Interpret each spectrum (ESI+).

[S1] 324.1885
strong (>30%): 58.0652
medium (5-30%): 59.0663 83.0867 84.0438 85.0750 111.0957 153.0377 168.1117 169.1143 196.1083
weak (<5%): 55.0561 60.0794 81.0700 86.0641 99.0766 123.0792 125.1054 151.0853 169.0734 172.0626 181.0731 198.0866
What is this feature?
By mass alone: 85.0750 C4H9N2+, 83.0867 C6H11+, 58.0652 C3H8N+. tR 1.4 min.

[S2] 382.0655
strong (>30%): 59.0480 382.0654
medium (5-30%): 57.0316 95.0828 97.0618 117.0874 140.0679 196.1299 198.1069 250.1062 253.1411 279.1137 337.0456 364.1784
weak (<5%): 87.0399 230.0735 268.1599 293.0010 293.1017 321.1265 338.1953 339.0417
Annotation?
Losses from the precursor: CH3NO to 337.0456. By mass alone: 59.0480 C3H7O+. tR 1.5 min.

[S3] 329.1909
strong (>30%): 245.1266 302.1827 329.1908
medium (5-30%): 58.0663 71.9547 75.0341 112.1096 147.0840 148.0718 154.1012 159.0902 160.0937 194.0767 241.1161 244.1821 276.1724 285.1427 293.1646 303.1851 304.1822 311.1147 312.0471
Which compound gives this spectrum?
Losses from the precursor: HCN to 302.1827. By mass alone: 58.0663 C3H8N+. tR 1.6 min.

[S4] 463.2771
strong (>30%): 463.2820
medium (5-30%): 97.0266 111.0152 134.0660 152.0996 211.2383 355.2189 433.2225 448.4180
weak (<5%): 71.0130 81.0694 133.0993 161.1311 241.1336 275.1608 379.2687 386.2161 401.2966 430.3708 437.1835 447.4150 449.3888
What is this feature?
By mass alone: 71.0130 C3H3O2+. tR 2.9 min.

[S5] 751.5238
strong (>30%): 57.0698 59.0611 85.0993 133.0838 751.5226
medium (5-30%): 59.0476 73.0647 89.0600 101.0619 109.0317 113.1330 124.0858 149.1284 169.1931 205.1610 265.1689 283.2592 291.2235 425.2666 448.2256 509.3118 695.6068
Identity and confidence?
By mass alone: 85.0993 C6H13+, 59.0611 C2H7N2+, 57.0698 C4H9+. tR 3.4 min.

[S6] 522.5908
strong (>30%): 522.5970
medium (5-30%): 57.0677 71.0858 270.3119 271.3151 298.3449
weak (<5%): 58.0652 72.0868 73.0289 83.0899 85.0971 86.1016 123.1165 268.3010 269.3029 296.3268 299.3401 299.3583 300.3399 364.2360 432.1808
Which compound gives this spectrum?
By mass alone: 73.0289 C3H5O2+, 71.0858 C5H11+, 58.0652 C3H8N+. tR 3.9 min.

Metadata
Species: Antarctic bacteria
Mass spectrometer: Agilent QTOF
Sample metadata: treatment: sodium nitroprusside (SNP)
Project: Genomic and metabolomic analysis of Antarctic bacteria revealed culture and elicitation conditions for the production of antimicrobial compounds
